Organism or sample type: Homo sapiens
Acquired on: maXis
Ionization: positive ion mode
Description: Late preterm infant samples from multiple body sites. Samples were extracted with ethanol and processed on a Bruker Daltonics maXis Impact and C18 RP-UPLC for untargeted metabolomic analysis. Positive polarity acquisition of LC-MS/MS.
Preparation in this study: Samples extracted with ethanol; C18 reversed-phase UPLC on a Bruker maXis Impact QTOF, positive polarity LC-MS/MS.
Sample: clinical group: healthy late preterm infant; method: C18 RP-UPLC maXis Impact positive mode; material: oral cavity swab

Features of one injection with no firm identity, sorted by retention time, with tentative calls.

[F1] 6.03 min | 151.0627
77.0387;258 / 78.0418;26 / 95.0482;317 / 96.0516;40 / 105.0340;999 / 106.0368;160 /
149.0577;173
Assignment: Ion C6H7N4O+, likely [M+H]+ of C6H6N4O; structure open. This scan alone may not settle the call. Confidence 0.81.

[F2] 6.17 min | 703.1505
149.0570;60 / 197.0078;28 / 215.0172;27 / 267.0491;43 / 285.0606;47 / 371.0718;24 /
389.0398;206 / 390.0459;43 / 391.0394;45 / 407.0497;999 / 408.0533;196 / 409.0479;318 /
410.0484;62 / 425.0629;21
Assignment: Ranked ion formulas (unconfirmed): C30H32NaO18+, score 0.19.

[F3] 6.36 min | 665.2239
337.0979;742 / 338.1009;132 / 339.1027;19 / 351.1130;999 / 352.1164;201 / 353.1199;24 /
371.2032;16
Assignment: Ranked ion formulas (unconfirmed): C35H37O13+, score 0.14; C28H41O18+, score 0.08.

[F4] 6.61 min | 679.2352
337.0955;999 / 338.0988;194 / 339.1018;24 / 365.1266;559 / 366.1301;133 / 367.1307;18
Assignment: Ranked ion formulas (unconfirmed): C43H35O8+, score 0.12.

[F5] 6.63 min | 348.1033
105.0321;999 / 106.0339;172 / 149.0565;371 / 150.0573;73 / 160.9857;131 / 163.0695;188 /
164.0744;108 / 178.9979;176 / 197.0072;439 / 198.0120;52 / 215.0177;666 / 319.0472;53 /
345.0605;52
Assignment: Ranked ion formulas (unconfirmed): C14H23NO5PS+, score 0.32.

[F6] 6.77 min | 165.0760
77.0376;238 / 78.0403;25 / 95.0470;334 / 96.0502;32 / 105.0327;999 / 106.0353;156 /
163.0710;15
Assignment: Ranked ion formulas (unconfirmed): C7H9N4O+, score 0.28.

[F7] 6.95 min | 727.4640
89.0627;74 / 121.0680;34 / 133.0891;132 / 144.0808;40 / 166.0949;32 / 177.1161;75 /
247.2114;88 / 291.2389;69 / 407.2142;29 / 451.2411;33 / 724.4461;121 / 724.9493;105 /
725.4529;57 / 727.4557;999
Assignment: Best ion formula, uncertain: C37H68NaO12+. Another ion of the same compound would help confirm this.

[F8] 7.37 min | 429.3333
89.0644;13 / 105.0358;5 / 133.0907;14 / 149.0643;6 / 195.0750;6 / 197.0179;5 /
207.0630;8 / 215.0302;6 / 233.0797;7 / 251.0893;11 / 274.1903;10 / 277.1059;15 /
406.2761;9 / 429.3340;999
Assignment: Best ion formula, uncertain: C23H45N2O5+. Another ion of the same compound would help confirm this.

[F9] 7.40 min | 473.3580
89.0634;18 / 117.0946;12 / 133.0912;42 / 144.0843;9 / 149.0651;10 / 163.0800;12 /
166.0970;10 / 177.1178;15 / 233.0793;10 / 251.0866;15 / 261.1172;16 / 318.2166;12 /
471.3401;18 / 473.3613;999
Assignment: Best ion formula, uncertain: C30H49O4+. This scan alone may not settle the call.

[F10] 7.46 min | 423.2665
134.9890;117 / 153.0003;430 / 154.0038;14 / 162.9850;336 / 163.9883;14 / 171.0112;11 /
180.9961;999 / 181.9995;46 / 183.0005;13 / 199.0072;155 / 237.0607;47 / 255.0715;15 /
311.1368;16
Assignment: Ranked ion formulas (unconfirmed): C23H39N2O3S+, score 0.13.

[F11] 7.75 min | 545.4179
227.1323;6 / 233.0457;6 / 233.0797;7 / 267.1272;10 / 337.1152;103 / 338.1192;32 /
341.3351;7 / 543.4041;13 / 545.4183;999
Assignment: Best ion formula, uncertain: C32H58NaO5+. Another ion of the same compound would help confirm this.

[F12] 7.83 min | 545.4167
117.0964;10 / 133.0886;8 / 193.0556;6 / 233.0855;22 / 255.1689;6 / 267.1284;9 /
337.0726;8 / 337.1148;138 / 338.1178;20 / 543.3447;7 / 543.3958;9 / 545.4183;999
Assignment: Best ion formula, uncertain: C32H58NaO5+. Another ion of the same compound would help confirm this.

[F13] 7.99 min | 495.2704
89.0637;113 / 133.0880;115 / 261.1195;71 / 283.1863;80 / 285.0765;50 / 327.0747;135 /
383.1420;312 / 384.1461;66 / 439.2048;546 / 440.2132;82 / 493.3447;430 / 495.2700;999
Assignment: Tentatively tris(4-tert-butylphenyl) phosphate, CC(C)(C)c1ccc(OP(=O)(Oc2ccc(C(C)(C)C)cc2)Oc2ccc(C(C)(C)C)cc2)cc1 (C30H39O4P, [M+H]+).

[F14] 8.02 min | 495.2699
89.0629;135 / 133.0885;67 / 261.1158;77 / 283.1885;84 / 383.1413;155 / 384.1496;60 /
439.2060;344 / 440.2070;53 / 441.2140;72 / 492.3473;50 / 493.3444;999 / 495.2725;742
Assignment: Ion formula C30H40O4P+; adduct and structure open. This scan alone may not settle the call.

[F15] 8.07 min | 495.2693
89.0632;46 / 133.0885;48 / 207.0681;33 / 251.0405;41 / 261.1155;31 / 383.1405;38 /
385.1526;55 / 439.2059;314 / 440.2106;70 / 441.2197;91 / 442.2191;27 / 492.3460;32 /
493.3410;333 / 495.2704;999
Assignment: Best ion formula, uncertain: C30H40O4P+. This scan alone may not settle the call.

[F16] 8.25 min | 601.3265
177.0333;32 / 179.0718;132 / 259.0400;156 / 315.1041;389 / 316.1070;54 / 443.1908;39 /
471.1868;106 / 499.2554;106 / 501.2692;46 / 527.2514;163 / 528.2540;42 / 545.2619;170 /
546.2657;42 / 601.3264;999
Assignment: Mass differences fit C4H8 to 545.2619. Ranked ion formulas (unconfirmed): C30H49O12+, score 0.10.

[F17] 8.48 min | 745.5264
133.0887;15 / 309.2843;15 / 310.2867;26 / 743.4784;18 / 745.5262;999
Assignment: Tentatively the lipid PE-Cer 36:0;O3 (C38H79N2O7P, [M+K]+). Another ion of the same compound would help confirm this. Confidence 0.53.

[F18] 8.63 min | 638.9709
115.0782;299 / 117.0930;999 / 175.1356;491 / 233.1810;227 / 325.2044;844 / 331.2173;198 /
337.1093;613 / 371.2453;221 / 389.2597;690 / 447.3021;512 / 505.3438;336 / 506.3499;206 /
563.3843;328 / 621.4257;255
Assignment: Small ions: 117.0930 C6H13O2+.

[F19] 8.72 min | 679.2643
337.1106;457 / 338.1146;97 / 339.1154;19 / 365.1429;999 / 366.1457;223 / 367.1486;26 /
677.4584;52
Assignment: Ranked ion formulas (unconfirmed): C33H43O15+, score 0.22.

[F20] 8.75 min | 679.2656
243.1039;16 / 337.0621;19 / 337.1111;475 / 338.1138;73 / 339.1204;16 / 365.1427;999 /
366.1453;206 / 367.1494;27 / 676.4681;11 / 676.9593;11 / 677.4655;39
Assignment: Ranked ion formulas (unconfirmed): C33H43O15+, score 0.11.

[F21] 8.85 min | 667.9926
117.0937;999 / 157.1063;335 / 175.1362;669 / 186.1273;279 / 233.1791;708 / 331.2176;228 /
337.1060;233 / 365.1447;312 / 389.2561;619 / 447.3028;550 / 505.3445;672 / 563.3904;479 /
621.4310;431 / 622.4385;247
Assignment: Unknown.

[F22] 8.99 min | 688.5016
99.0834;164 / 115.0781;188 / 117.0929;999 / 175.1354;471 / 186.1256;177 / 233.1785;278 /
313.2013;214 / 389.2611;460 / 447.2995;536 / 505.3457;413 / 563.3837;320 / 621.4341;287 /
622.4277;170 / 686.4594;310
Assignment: Best ion formula, uncertain: C37H70NO10+. Another ion of the same compound would help confirm this. Confidence 0.76.
Assigned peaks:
- 117.0929: C6H13O2+
- 313.2013: C17H29O5+
- 447.2995: C23H43O8+
- 563.3837: C29H55O10+
- 621.4341: C36H61O8+ loss of CH9NO2
- 622.4277: C35H60NO8+ loss of C2H10O2

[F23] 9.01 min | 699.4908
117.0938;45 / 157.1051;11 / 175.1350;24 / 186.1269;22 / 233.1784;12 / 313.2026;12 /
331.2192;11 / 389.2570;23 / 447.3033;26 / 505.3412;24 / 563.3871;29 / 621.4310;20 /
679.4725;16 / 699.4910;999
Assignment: Best ion formula, uncertain: C39H72O8P+. Another ion of the same compound would help confirm this.

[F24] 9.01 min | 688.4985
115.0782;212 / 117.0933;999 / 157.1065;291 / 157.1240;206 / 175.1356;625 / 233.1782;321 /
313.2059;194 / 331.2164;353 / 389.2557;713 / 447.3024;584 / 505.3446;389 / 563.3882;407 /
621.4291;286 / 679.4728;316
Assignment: Best ion formula, uncertain: C37H70NO10+. Another ion of the same compound would help confirm this.

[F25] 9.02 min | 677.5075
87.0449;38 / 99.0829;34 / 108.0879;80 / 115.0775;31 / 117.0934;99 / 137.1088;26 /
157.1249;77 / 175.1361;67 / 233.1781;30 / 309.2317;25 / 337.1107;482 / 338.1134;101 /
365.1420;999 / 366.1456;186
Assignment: Best ion formula, uncertain: C37H70N2NaO7+. This scan alone may not settle the call.

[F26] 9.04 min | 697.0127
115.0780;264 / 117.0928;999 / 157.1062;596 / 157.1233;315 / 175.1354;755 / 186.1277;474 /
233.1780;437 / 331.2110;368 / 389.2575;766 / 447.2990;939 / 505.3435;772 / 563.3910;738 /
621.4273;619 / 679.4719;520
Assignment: Small ions: 117.0928 C6H13O2+.

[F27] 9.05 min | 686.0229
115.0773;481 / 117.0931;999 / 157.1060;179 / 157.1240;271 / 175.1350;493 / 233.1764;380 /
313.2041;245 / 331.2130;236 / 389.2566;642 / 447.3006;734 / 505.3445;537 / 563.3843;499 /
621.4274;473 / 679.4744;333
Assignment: Small ions: 117.0931 C6H13O2+, 115.0773 C6H11O2+.

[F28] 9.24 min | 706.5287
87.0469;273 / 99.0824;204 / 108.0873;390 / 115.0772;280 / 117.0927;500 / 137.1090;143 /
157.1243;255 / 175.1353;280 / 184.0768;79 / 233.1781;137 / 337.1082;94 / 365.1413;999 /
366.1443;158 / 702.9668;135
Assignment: Small ions: 157.1243 C9H17O2+, 137.1090 C8H13N2+, 115.0772 C6H11O2+, 99.0824 C6H11O+.

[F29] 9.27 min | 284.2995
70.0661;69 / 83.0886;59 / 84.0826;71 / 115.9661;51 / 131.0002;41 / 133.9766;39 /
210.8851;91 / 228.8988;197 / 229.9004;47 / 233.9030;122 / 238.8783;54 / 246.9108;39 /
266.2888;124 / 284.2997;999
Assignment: Reads as inorganic or metal-containing ion. This scan alone may not settle the call. Confidence 0.78.
